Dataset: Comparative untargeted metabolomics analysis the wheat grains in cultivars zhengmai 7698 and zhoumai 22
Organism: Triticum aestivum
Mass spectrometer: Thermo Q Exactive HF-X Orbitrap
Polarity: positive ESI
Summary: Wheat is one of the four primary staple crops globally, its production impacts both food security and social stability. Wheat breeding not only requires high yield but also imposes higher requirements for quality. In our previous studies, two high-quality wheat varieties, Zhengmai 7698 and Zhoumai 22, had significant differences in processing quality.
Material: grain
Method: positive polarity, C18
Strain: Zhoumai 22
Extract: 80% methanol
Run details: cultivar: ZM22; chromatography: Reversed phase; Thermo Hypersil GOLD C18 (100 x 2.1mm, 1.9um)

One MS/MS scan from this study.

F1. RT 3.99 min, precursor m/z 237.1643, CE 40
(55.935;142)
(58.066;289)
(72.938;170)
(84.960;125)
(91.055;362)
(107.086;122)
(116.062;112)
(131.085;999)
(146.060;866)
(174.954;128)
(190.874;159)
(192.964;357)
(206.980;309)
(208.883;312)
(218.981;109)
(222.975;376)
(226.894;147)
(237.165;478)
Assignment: Ion formula probably C18H21+. The call may need more than this one scan. The spectrum may be mixed.
